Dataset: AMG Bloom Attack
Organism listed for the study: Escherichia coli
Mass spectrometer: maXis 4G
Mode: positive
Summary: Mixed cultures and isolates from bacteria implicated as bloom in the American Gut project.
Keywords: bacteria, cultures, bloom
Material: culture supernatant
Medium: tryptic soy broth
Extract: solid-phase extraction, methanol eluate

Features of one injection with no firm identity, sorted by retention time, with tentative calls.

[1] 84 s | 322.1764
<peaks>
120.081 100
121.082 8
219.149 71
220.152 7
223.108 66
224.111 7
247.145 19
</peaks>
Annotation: [M+H]+ of C16H23N3O4; probably Val-Phe-Gly, CC(C)C(N)C(=O)NC(Cc1ccccc1)C(=O)NCC(=O)O or a near isomer. Likely class: Polypeptides. (p = 0.79).
Fragment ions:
  120.081 C8H10N+
  219.149 C13H19N2O+
  223.108 C11H15N2O3+ (loss of C5H9NO)
  247.145 C14H19N2O2+ (loss of C2H5NO2)
Structure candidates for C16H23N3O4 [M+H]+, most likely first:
  Val-Phe-Gly, CC(C)C(N)C(=O)NC(Cc1ccccc1)C(=O)NCC(=O)O, p=0.79
  other, p=0.21

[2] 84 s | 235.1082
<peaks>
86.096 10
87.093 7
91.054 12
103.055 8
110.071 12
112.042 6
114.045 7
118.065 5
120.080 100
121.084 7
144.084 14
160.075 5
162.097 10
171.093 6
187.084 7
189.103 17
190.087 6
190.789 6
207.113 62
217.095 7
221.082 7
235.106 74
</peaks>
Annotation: [M+H]+ of C12H14N2O3; probably CYCLO(-PHE-SER), O=C1NC(Cc2ccccc2)C(=O)NC1CO or a near isomer. (p = 0.71).
Fragment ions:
  87.093 C4H11N2+
  91.054 C7H7+
  103.055 C8H7+
  118.065 C8H8N+
  120.080 C8H10N+
  160.075 C10H10NO+ (loss of C2H5NO2)
  171.093 C11H11N2+ (loss of CH2O2 + H2O)
  187.084 C11H11N2O+ (loss of CH4O2)
  189.103 C11H13N2O+ (loss of CH2O2)
  190.087 C11H12NO2+ (loss of CH3NO)
  207.113 C11H15N2O2+ (loss of CO)
  217.095 C12H13N2O2+ (loss of H2O)
  235.106 C12H15N2O3+ (precursor)
Structure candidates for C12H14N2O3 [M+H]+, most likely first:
  CYCLO(-PHE-SER), O=C1NC(Cc2ccccc2)C(=O)NC1CO, p=0.71
  other, p=0.29

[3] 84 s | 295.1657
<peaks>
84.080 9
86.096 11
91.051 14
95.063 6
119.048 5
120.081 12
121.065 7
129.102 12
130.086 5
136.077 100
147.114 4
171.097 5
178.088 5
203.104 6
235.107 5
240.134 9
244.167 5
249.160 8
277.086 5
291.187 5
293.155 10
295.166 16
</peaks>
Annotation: [M+H]+ of C15H22N2O4; probably H-Tyr-Leu-OH, CC(C)CC(NC(=O)C(N)Cc1ccc(O)cc1)C(=O)O or a near isomer. (p = 0.82).
Fragment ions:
  84.080 C5H10N+
  86.096 C5H12N+
  91.051 C2H7N2O2+
  119.048 C8H7O+
  120.081 C8H10N+
  121.065 C8H9O+
  129.102 C6H13N2O+
  130.086 C6H12NO2+
  136.077 C8H10NO+
  203.104 C8H15N2O4+ (loss of C7H8)
  235.107 C12H15N2O3+ (loss of C3H8O)
  249.160 C14H21N2O2+ (loss of CH2O2)
  295.166 C15H23N2O4+ (precursor)
Structure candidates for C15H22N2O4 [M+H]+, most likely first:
  H-Tyr-Ile-OH, CCC(C)C(NC(=O)C(N)Cc1ccc(O)cc1)C(=O)O, p=0.07
  H-Tyr-Leu-OH, CC(C)CC(NC(=O)C(N)Cc1ccc(O)cc1)C(=O)O, p=0.07
  other, p=0.86

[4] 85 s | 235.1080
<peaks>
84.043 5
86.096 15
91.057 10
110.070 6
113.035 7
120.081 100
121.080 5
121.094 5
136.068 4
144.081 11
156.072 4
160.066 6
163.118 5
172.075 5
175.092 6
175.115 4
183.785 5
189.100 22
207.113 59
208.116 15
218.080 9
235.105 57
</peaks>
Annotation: [M+H]+ of C12H14N2O3; probably CYCLO(-PHE-SER), O=C1NC(Cc2ccccc2)C(=O)NC1CO or a near isomer. (p = 0.70).
Fragment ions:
  84.043 C4H6NO+
  113.035 C4H5N2O2+
  120.081 C8H10N+
  144.081 C10H10N+ (loss of C2H5NO3)
  172.075 C11H10NO+ (loss of CH5NO2)
  207.113 C11H15N2O2+ (loss of CO)
  218.080 C12H12NO3+ (loss of NH3)
  235.105 C12H15N2O3+ (precursor)
Structure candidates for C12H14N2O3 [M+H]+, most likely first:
  CYCLO(-PHE-SER), O=C1NC(Cc2ccccc2)C(=O)NC1CO, p=0.70
  other, p=0.30

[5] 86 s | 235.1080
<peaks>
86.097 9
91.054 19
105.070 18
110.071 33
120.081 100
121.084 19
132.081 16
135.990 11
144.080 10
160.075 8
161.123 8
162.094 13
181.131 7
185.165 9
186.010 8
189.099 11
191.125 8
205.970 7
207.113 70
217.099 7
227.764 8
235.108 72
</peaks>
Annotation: [M+H]+ of C12H14N2O3; a weak lead is CYCLO(-PHE-SER), O=C1NC(Cc2ccccc2)C(=O)NC1CO or something close to it. (p = 0.63).
Fragment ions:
  91.054 C7H7+
  105.070 C8H9+
  120.081 C8H10N+
  132.081 C9H10N+
  144.080 C10H10N+ (loss of C2H5NO3)
  160.075 C10H10NO+ (loss of C2H5NO2)
  207.113 C11H15N2O2+ (loss of CO)
  217.099 C12H13N2O2+ (loss of H2O)
  235.108 C12H15N2O3+ (precursor)
Structure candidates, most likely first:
  CYCLO(-PHE-SER), O=C1NC(Cc2ccccc2)C(=O)NC1CO as [M+H]+, p=0.63
  H-Phe-Ser-OH, NC(Cc1ccccc1)C(=O)NC(CO)C(=O)O as [M+H-H2O]+, p=0.07
  5-benzyl-6-oxopiperazine-2-carboxylic acid, O=C(O)C1CNC(Cc2ccccc2)C(=O)N1 as [M+H]+, p=0.03
  other, p=0.27

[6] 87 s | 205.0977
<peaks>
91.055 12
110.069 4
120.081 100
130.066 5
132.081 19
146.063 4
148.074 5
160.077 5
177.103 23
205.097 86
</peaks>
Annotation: [M+H]+ of C11H12N2O2; a weak lead is O=C1CNC(=O)C(Cc2ccccc2)N1 or something close to it. Likely class: Carboxylic acids and derivatives. (p = 0.55).
Fragment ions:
  91.055 C7H7+
  120.081 C8H10N+ (loss of C3H3NO2)
  130.066 C9H8N+ (loss of C2H5NO2)
  132.081 C9H10N+ (loss of C2H3NO2)
  148.074 C9H10NO+ (loss of C2H3NO)
  160.077 C10H10NO+ (loss of CH3NO)
  177.103 C10H13N2O+ (loss of CO)
  205.097 C11H13N2O2+ (precursor)
Structure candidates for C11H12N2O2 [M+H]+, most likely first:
  O=C1CNC(=O)C(Cc2ccccc2)N1, p=0.55
  other, p=0.45

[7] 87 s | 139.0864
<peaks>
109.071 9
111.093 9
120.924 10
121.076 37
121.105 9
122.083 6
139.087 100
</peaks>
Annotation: C7H11N2O+; most likely C7H10N2O as [M+H]+. No structure assigned. A better scan would help confirm this. (p = 0.87).
Fragment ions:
  121.076 C7H9N2+ (loss of H2O)
  139.087 C7H11N2O+ (precursor)
Structure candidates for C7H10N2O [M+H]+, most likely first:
  2-(3-methylpyrazin-2-yl)ethanol, Cc1nccnc1CCO, p=0.27
  2-(6-methylpyrazin-2-yl)ethanol, Cc1cncc(CCO)n1, p=0.19
  2-(5-methylpyrazin-2-yl)ethanol, Cc1cnc(CCO)cn1, p=0.04
  3-(2-methyl-1H-imidazol-5-yl)prop-2-en-1-ol, Cc1ncc(C=CCO)[nH]1, p=0.03
  other, p=0.47

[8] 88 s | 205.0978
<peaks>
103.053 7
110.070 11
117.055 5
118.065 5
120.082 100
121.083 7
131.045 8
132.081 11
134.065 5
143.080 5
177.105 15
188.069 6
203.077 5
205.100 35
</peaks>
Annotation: [M+H]+ of C11H12N2O2; a weak lead is O=C1CNC(=O)C(Cc2ccccc2)N1 or something close to it. (p = 0.54).
Fragment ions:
  103.053 C8H7+
  118.065 C8H8N+ (loss of C3H5NO2)
  120.082 C8H10N+ (loss of C3H3NO2)
  132.081 C9H10N+ (loss of C2H3NO2)
  188.069 C11H10NO2+ (loss of NH3)
Structure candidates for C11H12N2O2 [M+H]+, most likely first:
  O=C1CNC(=O)C(Cc2ccccc2)N1, p=0.54
  other, p=0.46

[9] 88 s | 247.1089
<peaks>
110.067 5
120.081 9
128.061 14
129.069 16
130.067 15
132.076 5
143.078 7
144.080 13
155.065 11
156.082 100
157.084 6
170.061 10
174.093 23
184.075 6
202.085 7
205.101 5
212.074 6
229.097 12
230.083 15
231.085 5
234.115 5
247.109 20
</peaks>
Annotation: C13H15N2O3+; most likely C13H14N2O3 as [M+H]+. No structure assigned. A better scan would help confirm this. (p = 0.87).
Fragment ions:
  120.081 C8H10N+
  129.069 C10H9+
  144.080 C10H10N+
  156.082 C11H10N+ (loss of C2H5NO3)
  170.061 C11H8NO+ (loss of C2H7NO2)
  174.093 C11H12NO+ (loss of C2H3NO2)
  184.075 C12H10NO+ (loss of CH5NO2)
  202.085 C12H12NO2+ (loss of CH3NO)
  229.097 C13H13N2O2+ (loss of H2O)
  230.083 C13H12NO3+ (loss of NH3)
  247.109 C13H15N2O3+ (precursor)
Structure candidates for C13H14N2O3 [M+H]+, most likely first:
  O=C(O)C1Cc2c([nH]c3ccccc23)C(CO)N1, p=0.34
  3-(3-acetylindol-3-yl)-2-aminopropanoic acid, CC(=O)C1(CC(N)C(=O)O)C=Nc2ccccc21, p=0.07
  2-amino-5-(1H-indol-3-yl)-4-oxopentanoic acid, NC(CC(=O)Cc1c[nH]c2ccccc12)C(=O)O, p=0.06
  N-Acetyltryptophan, CC(=O)NC(Cc1c[nH]c2ccccc12)C(=O)O, p=0.05
  other, p=0.48

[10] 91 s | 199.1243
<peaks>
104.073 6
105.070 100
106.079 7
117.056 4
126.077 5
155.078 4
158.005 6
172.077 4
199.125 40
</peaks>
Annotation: C13H15N2+; most likely C13H14N2 as [M+H]+. No structure assigned. A better scan would help confirm this. (p = 0.83).
Fragment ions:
  105.070 C8H9+ (loss of C5H6N2)
  199.125 C13H15N2+ (precursor)
Structure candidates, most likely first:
  1-[(3-methylphenyl)methyl]pyridin-4-imine, Cc1cccc(Cn2ccc(=N)cc2)c1 as [M+H]+, p=0.10
  1-[(3-methylphenyl)methyl]pyridin-1-ium-2-amine, Cc1cccc(C[n+]2ccccc2N)c1 as [M]+, p=0.07
  1-[(4-methylphenyl)methyl]pyridin-4-imine, Cc1ccc(Cn2ccc(=N)cc2)cc1 as [M+H]+, p=0.07
  1-[(2-methylphenyl)methyl]pyridin-4-imine, Cc1ccccc1Cn1ccc(=N)cc1 as [M+H]+, p=0.05
  other, p=0.71

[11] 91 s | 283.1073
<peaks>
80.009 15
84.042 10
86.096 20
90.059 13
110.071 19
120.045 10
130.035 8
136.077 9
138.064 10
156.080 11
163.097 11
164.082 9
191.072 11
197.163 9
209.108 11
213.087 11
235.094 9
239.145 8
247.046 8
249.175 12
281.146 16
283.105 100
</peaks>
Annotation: [M+Na]+ of C14H16N2O3; probably cyclo(tyrosyl-prolyl), O=C1NC(Cc2ccc(O)cc2)C(=O)N2CCCC12 or a near isomer. This ion alone may not settle the call. (p = 0.71).
Fragment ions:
  80.009 C2H3NNaO+
  84.042 C2H7NNaO+
  86.096 C5H12N+
  120.045 C7H6NO+
  136.077 C8H10NO+
  191.072 C11H11O3+ (loss of C3H5N2Na)
  209.108 C14H13N2+ (loss of H3NaO3)
  213.087 C12H14NaO2+ (loss of C2H2N2O)
  283.105 C14H16N2NaO3+ (precursor)

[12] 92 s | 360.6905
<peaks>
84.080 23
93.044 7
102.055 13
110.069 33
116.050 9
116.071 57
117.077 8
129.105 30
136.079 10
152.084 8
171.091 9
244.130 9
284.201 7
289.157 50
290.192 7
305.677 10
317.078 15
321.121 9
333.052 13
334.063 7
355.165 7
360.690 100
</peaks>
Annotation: By mass alone: 116.071 C5H10NO2+, 102.055 C4H8NO2+, 84.080 C5H10N+. Often a marker: 84.080 (lysine or pipecolate immonium); isomers are possible. No formula scored well. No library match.

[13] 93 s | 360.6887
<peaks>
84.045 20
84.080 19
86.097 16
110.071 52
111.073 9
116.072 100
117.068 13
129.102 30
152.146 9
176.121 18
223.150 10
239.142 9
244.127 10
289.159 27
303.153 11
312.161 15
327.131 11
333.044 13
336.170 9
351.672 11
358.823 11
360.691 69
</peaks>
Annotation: By mass alone: 116.072 C5H10NO2+, 86.097 C5H12N+, 84.080 C5H10N+, 84.045 C4H6NO+. Often a marker: 86.097 (leucine or isoleucine immonium), 84.080 (lysine or pipecolate immonium), 84.045 (glutamate or glutamine fragment); isomers are possible. No formula scored well. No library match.

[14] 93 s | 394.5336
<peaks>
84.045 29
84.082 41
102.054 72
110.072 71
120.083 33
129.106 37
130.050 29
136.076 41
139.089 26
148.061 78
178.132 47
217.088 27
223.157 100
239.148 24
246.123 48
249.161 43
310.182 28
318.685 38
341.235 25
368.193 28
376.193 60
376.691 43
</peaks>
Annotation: By mass alone: 102.054 C4H8NO2+, 84.082 C5H10N+, 84.045 C4H6NO+. Often a marker: 84.082 (lysine or pipecolate immonium), 84.045 (glutamate or glutamine fragment); isomers are possible. No formula scored well. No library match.

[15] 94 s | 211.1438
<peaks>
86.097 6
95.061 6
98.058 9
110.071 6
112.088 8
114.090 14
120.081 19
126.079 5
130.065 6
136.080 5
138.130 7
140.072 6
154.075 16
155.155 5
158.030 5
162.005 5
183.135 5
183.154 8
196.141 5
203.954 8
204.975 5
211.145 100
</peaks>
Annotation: [M+H]+ of C11H18N2O2; a weak lead is Cyclo(proline-leucine), CC(C)CC1NC(=O)C2CCCN2C1=O or something close to it. (p = 0.57).
Fragment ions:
  86.097 C5H12N+
  95.061 C5H7N2+
  98.058 C5H8NO+
  114.090 C6H12NO+ (loss of C5H7NO)
  120.081 C8H10N+ (loss of C3H9NO2)
  130.065 C9H8N+ (loss of C2H11NO2)
  155.155 C9H19N2+ (loss of C2O2)
  211.145 C11H19N2O2+ (precursor)
Structure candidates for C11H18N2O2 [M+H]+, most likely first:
  Cyclo(proline-leucine), CC(C)CC1NC(=O)C2CCCN2C1=O, p=0.57
  other, p=0.43

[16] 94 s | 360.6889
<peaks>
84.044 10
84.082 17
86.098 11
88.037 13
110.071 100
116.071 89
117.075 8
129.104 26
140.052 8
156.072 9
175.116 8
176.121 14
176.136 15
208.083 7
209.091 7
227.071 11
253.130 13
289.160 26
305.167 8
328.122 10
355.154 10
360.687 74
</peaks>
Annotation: By mass alone: 116.071 C5H10NO2+, 84.082 C5H10N+. Often a marker: 84.082 (lysine or pipecolate immonium); isomers are possible. No formula scored well. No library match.

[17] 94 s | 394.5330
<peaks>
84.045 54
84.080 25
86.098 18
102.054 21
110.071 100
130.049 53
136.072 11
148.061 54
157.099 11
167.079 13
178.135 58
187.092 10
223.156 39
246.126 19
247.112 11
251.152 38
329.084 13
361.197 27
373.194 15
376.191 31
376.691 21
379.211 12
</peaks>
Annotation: By mass alone: 102.054 C4H8NO2+, 86.098 C5H12N+, 84.080 C5H10N+, 84.045 C4H6NO+. Often a marker: 86.098 (leucine or isoleucine immonium), 84.080 (lysine or pipecolate immonium), 84.045 (glutamate or glutamine fragment); isomers are possible. No formula scored well. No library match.

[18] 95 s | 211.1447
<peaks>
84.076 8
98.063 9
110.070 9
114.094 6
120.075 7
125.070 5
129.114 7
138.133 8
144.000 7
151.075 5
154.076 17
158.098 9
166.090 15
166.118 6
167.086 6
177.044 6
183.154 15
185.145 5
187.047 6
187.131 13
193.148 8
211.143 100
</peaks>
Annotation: Best ion formula, uncertain: C11H19N2O2+.

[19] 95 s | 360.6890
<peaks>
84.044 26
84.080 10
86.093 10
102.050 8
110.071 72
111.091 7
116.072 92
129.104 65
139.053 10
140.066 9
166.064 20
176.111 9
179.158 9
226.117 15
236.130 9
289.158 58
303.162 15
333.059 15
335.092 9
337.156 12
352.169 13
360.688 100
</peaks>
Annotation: By mass alone: 116.072 C5H10NO2+, 84.080 C5H10N+. No formula scored well. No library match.

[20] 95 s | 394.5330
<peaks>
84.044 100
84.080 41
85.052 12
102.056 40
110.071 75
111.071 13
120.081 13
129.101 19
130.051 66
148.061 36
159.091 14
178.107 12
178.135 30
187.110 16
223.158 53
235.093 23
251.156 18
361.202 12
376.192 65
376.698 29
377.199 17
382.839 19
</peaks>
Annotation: By mass alone: 120.081 C8H10N+, 102.056 C4H8NO2+, 84.080 C5H10N+. Often a marker: 84.080 (lysine or pipecolate immonium); isomers are possible. No formula scored well. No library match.

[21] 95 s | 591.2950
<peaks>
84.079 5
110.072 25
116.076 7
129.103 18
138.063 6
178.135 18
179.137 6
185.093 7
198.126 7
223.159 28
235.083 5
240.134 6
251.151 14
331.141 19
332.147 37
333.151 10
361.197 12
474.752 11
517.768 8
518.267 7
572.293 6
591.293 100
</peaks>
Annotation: By mass alone: 129.103 C6H13N2O+, 84.079 C5H10N+. No formula scored well. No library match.

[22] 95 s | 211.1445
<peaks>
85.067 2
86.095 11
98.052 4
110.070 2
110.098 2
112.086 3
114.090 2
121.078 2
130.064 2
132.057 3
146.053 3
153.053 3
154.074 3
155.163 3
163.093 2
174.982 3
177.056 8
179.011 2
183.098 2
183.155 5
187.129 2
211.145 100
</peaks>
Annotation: Best ion formula, uncertain: C11H19N2O2+.
